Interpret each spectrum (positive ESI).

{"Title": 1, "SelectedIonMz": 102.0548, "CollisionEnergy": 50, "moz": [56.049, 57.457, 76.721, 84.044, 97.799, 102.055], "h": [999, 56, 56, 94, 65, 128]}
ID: Composition C4H8NO2+; not identified further. Possibly formed in the source. Confidence 1.00. RT 15.1 min.
Assigned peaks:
  56.049 C3H6N+ (CH2O2 lost)
  84.044 C4H6NO+ (H2O lost)
  102.055 C4H8NO2+ precursor

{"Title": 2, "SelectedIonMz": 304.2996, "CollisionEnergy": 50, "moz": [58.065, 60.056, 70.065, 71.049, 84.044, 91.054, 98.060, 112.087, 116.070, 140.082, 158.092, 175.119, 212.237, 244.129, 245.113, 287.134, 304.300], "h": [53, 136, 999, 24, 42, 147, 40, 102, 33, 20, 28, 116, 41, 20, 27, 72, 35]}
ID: [M]+ of C21H38N; a weak lead is Benzododecinium, CCCCCCCCCCCC[N+](C)(C)Cc1ccccc1 or something close to it. Confidence 0.68. The spectrum may be mixed. RT 15.1 min.
Assigned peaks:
  58.065 C3H8N+
  70.065 C4H8N+
  91.054 C7H7+
  212.237 C14H30N+ (C7H8 lost)
  304.300 C21H38N+ precursor
Ranked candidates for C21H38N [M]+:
  Benzododecinium, CCCCCCCCCCCC[N+](C)(C)Cc1ccccc1: 68%
  not listed: 32%

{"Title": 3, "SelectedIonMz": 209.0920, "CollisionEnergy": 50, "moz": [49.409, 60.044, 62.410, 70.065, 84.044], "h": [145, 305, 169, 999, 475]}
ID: C10H13N2O3+; most likely C10H12N2O3 as [M+H]+. No structure assigned. Likely class: Carboxylic acids and derivatives. Confidence 0.74. RT 15.1 min.
Assigned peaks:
  60.044 C2H6NO+
  70.065 C4H8N+
  84.044 C4H6NO+

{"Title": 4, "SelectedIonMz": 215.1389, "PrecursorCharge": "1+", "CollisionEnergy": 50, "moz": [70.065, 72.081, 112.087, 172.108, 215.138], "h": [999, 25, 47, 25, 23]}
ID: Likely H-Pro-Val-OH, CC(C)C(NC(=O)C1CCCN1)C(=O)O or a close isomer (C10H18N2O3, [M+H]+). Likely class: Carboxylic acids and derivatives. Confidence 0.77. RT 15.0 min.
Assigned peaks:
  70.065 C4H8N+
  215.138 C10H19N2O3+ precursor
Ranked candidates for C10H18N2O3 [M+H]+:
  H-Pro-Val-OH, CC(C)C(NC(=O)C1CCCN1)C(=O)O: 77%
  not listed: 23%

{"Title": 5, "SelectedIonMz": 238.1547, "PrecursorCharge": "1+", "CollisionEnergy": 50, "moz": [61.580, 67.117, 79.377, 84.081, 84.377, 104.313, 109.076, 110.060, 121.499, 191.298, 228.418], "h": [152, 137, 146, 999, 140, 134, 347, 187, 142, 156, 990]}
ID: C12H20N3O2+; most likely C12H19N3O2 as [M+H]+. No structure assigned. Much of the strong signal is not assigned to this ion. RT 15.1 min.

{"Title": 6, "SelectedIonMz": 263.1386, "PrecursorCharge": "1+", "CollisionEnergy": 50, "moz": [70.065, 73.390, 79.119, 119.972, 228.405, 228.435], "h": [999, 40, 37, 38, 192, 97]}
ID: C14H19N2O3+; most likely C14H18N2O3 as [M+H]+. No structure assigned. This scan alone may not settle the call. Confidence 0.91. RT 15.1 min.
Assigned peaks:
  70.065 C4H8N+
Ranked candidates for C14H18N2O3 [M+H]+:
  Prolylyphenylalanine, O=C(O)C(Cc1ccccc1)NC(=O)C1CCCN1: 29%
  not listed: 71%

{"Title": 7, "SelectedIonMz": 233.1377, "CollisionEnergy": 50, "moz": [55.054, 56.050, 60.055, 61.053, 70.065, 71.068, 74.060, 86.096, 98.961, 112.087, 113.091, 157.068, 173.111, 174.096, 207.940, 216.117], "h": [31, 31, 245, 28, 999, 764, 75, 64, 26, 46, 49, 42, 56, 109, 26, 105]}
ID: Fragments with one fitting formula: 86.096 C5H12N+, 74.060 C3H8NO+, 70.065 C4H8N+. Formula: undetermined. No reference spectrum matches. The spectrum may be mixed. RT 15.0 min.

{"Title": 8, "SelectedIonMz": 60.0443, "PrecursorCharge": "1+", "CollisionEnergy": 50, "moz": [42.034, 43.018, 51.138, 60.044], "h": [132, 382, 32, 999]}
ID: [M+H]+ of C2H5NO; a weak lead is Acetamide, CC(N)=O or something close to it. Likely class: Carboximidic acids and derivatives. Confidence 0.52. RT 15.0 min.
Assigned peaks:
  42.034 C2H4N+ (H2O lost)
  43.018 C2H3O+ (NH3 lost)
  60.044 C2H6NO+ precursor
Ranked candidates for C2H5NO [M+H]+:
  Acetamide, CC(N)=O: 48%
  not listed: 52%

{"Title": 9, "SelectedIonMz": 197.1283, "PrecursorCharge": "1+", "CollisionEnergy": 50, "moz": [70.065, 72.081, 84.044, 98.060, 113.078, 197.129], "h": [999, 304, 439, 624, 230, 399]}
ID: C10H17N2O2+; most likely C10H16N2O2 as [M+H]+. No structure assigned. Confidence 0.87. RT 15.0 min.
Assigned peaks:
  70.065 C4H8N+
  72.081 C4H10N+
  84.044 C4H6NO+
  98.060 C5H8NO+ (C5H9NO lost)
  197.129 C10H17N2O2+ precursor
Ranked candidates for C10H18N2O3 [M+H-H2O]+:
  Valylproline, CC(C)C(N)C(=O)N1CCCC1C(=O)O: 10%
  not listed: 90%

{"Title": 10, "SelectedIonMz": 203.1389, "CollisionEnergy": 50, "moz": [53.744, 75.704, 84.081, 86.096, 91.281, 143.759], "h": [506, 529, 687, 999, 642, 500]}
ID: Composition C9H19N2O3+; not identified further. This scan alone may not settle the call. Much of the strong signal is not assigned to this ion. RT 15.0 min.

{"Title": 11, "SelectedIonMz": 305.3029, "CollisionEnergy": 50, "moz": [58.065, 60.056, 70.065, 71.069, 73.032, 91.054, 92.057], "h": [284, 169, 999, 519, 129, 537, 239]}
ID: Likely Benzododecinium, CCCCCCCCCCCC[N+](C)(C)Cc1ccccc1 or a close isomer (C21H38N, [M]+). Likely class: Benzene and substituted derivatives. What was isolated is the M+1 isotope of that ion. Confidence 0.90. The spectrum may be mixed. RT 15.0 min.

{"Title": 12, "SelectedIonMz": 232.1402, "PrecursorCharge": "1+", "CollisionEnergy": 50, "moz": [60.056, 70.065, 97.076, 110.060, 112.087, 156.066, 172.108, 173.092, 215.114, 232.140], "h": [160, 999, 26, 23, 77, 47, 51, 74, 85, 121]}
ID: [M+H]+ of C8H17N5O3; a weak lead is Arginylglycine, N=C(N)NCCCC(N)C(=O)NCC(=O)O or something close to it. Likely class: Carboxylic acids and derivatives. Confidence 0.64. RT 15.0 min.
Assigned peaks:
  70.065 C4H8N+
  112.087 C5H10N3+
  172.108 C7H14N3O2+ (CH4N2O lost)
  173.092 C7H13N2O3+ (CH5N3 lost)
  215.114 C8H15N4O3+ (NH3 lost)
  232.140 C8H18N5O3+ precursor
Ranked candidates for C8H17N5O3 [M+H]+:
  Arginylglycine, N=C(N)NCCCC(N)C(=O)NCC(=O)O: 64%
  not listed: 36%

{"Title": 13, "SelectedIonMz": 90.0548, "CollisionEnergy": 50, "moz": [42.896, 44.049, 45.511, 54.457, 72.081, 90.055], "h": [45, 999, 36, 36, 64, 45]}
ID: Tentatively Alanine, CC(N)C(=O)O (C3H7NO2, [M+H]+). Likely class: Carboxylic acids and derivatives. Confidence 0.51. RT 15.0 min.
Assigned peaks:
  44.049 C2H6N+ (CH2O2 lost)
  90.055 C3H8NO2+ precursor
Ranked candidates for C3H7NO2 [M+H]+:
  Alanine, CC(N)C(=O)O: 51%
  Sarcosine, CNCC(=O)O: 13%
  not listed: 36%

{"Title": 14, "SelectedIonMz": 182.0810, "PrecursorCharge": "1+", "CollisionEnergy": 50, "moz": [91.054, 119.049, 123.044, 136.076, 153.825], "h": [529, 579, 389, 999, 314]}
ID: [M+H]+ of C9H11NO3; a weak lead is Tyrosine, NC(Cc1ccc(O)cc1)C(=O)O or something close to it. Confidence 0.53. RT 15.0 min.
Assigned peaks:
  91.054 C7H7+ (C2H5NO3 lost)
  119.049 C8H7O+ (CH5NO2 lost)
  123.044 C7H7O2+ (C2H5NO lost)
  136.076 C8H10NO+ (CH2O2 lost)
Ranked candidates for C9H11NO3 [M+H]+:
  Tyrosine, NC(Cc1ccc(O)cc1)C(=O)O: 43%
  3-Hydroxyphenylalanine, NC(Cc1cccc(O)c1)C(=O)O: 5%
  o-Tyrosine, NC(Cc1ccccc1O)C(=O)O: 4%
  not listed: 48%

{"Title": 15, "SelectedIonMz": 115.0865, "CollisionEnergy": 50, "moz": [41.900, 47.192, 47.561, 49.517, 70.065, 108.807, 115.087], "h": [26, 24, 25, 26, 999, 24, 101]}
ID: Composition C5H11N2O+; not identified further. Likely class: Carboxylic acids and derivatives. This scan alone may not settle the call. Confidence 0.98. RT 15.1 min.
Assigned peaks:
  70.065 C4H8N+ (CH3NO lost)
  115.087 C5H11N2O+ precursor
Ranked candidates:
  Ornithine, NCCCC(N)C(=O)O as [M+H-H2O]+: 30%
  prolinamide, NC(=O)C1CCCN1 as [M+H]+: 7%
  3-aminopiperidin-2-one, NC1CCCNC1=O as [M+H]+: 4%
  not listed: 59%

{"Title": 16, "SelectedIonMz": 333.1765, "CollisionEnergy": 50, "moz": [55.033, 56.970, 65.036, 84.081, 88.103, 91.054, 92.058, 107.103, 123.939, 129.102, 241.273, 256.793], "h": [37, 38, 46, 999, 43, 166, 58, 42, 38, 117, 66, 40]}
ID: C13H25N4O6+; most likely C13H24N4O6 as [M+H]+. No structure assigned. Confidence 0.82. RT 15.0 min.
Assigned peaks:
  84.081 C5H10N+
  91.054 C7H7+
  129.102 C6H13N2O+

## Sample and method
Organism or sample type: Escherichia coli
Acquired on: Thermo Orbitrap Exploris 240
Material: culture supernatant
Treatment: untreated growth control
Time: 2 h
Strain: clinical isolate
Sample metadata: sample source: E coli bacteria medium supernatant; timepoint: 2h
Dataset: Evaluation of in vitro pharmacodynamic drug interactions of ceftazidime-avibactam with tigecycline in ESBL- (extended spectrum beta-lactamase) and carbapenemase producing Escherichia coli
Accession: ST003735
